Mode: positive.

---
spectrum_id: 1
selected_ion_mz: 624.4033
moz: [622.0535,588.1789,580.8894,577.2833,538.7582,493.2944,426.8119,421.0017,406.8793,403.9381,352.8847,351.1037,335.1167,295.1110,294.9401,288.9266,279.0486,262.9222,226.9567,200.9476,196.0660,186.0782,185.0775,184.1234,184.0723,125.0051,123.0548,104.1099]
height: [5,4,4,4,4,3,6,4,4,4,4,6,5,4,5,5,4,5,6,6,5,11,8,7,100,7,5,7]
Tentative composition C34H59NO7P+. Class: Glycerophospholipids. Elutes at 6.8 min.
Peaks:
184.0723 = C5H15NO4P+

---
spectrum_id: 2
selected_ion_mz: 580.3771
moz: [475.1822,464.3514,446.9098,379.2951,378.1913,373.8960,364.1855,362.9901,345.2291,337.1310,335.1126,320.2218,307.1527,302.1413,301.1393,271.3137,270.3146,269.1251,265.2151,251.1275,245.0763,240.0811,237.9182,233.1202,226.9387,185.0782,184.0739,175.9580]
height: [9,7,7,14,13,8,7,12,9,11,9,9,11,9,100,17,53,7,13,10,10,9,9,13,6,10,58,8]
Tentative composition C32H55NO6P+. This scan alone may not settle the call. Elutes at 6.8 min.

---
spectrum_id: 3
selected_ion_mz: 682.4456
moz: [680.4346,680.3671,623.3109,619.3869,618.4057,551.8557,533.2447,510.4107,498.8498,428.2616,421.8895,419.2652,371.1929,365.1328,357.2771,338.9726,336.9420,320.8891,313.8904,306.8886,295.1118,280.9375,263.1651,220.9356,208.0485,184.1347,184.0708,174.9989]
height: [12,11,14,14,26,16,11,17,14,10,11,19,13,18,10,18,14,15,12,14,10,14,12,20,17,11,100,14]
Tentative composition C37H65NO8P+. Elutes at 6.9 min.
Peaks:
357.2771 = C24H37O2+
263.1651 = C16H23O3+
184.1347 = C10H18NO2+
174.9989 = C2H8O7P+

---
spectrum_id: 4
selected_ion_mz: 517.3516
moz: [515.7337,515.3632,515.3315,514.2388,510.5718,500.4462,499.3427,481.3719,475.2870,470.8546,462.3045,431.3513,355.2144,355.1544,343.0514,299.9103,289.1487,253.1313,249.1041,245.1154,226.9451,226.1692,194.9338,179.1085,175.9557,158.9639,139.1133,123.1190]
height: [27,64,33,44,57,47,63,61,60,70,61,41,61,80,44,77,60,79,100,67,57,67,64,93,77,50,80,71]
Tentative composition C31H49O6+. Elutes at 7.0 min.

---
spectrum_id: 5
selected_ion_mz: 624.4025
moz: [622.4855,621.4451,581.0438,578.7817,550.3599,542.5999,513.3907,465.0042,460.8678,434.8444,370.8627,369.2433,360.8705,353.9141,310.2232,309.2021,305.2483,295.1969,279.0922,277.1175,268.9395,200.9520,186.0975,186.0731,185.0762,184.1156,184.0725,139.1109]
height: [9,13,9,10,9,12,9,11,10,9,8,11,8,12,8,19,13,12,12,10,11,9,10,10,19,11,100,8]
Probably PC 26:4, C34H60NO8P, as [M+H-H2O]+. Elutes at 7.2 min.

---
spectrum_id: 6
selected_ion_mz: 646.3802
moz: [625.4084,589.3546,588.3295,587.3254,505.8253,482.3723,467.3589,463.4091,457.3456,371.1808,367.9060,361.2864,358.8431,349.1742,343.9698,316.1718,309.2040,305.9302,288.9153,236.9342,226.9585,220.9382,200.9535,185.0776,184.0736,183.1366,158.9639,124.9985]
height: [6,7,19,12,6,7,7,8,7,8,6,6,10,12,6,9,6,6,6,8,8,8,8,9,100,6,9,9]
Tentative composition C34H58NNaO7P+. This ion alone may not settle the call. Elutes at 7.2 min.
Peaks:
467.3589 = C26H53NaO3P+
200.9535 = C4H3NaO6P+

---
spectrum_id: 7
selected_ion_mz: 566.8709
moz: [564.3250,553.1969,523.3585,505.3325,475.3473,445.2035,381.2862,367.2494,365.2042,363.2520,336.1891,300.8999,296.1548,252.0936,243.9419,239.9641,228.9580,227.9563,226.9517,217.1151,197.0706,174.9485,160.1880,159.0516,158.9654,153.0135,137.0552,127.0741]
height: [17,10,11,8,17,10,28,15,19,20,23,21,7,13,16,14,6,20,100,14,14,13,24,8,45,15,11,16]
Reads as inorganic or metal-containing ion. This scan alone may not settle the call. Elutes at 8.5 min.

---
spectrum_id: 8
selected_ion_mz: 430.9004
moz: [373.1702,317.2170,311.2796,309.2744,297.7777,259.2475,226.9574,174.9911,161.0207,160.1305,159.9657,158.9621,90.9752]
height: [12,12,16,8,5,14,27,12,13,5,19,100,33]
Reads as inorganic or metal-containing ion. Elutes at 8.9 min.

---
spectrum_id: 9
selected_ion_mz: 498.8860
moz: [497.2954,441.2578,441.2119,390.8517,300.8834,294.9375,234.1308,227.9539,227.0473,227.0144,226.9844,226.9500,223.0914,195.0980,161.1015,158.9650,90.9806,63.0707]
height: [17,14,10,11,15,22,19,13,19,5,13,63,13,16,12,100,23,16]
Reads as inorganic or metal-containing ion. This scan alone may not settle the call. Elutes at 8.9 min.

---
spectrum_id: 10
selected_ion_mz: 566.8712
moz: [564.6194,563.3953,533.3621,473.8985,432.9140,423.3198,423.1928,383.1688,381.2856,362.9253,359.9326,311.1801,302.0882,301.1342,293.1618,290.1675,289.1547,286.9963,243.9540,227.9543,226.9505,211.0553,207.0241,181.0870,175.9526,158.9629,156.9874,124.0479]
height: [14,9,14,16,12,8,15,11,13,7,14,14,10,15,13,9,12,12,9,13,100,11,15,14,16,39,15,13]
Reads as inorganic or metal-containing ion. This scan alone may not settle the call. Elutes at 9.1 min.

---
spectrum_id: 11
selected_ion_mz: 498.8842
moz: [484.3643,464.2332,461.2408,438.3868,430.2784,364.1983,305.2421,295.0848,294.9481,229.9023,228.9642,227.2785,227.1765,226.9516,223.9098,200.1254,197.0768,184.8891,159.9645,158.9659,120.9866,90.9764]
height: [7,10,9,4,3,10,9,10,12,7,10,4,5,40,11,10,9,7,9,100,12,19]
Reads as inorganic or metal-containing ion. This scan alone may not settle the call. Elutes at 9.4 min.

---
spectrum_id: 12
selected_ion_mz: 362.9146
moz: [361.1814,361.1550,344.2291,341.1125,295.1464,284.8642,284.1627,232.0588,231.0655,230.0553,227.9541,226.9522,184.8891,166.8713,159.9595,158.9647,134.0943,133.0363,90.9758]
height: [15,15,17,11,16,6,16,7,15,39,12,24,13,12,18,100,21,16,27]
Reads as inorganic or metal-containing ion. This scan alone may not settle the call. Elutes at 9.6 min.

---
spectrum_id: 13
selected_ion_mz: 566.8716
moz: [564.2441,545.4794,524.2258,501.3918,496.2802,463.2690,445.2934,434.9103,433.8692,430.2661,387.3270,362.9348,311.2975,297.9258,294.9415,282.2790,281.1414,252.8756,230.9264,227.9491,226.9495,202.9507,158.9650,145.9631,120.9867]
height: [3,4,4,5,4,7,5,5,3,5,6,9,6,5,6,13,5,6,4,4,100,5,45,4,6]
Reads as inorganic or metal-containing ion. This scan alone may not settle the call. Elutes at 9.7 min.

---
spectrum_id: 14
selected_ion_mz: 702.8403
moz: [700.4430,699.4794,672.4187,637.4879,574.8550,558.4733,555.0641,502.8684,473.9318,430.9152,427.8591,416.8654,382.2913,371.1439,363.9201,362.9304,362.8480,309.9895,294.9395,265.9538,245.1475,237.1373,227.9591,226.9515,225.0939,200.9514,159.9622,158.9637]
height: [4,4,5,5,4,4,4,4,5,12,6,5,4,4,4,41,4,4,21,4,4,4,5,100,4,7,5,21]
Reads as salt cluster ion (C7H9N2O21Na9K+). Elutes at 9.7 min.

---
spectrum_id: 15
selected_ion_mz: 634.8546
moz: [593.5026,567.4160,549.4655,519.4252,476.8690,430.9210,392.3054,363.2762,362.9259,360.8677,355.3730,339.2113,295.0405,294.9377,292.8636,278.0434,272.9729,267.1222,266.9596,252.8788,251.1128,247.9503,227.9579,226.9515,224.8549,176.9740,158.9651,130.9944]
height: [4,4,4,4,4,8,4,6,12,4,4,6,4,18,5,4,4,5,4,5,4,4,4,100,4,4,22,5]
Reads as inorganic or metal-containing ion. This scan alone may not settle the call. Elutes at 9.8 min.

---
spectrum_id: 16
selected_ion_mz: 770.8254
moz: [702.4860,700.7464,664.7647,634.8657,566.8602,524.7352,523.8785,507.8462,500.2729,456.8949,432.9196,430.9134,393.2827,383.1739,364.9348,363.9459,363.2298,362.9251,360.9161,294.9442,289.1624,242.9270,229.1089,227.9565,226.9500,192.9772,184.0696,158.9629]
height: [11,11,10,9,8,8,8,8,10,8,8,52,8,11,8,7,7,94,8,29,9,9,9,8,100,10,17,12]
Reads as salt cluster ion (C8H13O23S2Na10+). This scan alone may not settle the call. Elutes at 9.8 min.

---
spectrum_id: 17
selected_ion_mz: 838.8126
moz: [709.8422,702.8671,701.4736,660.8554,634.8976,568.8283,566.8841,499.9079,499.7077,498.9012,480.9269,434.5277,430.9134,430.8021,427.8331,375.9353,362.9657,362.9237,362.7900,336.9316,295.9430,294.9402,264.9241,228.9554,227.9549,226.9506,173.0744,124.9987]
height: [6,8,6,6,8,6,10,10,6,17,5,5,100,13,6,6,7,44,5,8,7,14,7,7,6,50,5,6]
Reads as salt cluster ion (C9H11N2O25Na11K+). This scan alone may not settle the call. Elutes at 9.8 min.

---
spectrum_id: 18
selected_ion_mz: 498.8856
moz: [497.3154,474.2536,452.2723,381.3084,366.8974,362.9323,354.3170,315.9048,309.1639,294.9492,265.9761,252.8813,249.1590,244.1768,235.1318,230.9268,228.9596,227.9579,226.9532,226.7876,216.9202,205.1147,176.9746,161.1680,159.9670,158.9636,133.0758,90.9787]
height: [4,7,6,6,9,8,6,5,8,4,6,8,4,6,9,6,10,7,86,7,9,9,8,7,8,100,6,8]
Reads as inorganic or metal-containing ion. Elutes at 10.0 min.

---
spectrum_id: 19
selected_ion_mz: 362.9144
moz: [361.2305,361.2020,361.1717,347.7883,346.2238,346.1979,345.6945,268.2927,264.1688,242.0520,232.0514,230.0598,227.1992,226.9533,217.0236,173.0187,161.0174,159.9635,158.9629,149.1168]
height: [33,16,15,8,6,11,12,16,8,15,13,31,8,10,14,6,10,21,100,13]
Reads as inorganic or metal-containing ion. This scan alone may not settle the call. Elutes at 10.2 min.

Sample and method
Source: Acropora yongei
Acquired on: maXis
This injection: method: C18 UPLC, positive ESI, maXis Q-TOF; material: coral tissue extract; extract: 70% methanol
Data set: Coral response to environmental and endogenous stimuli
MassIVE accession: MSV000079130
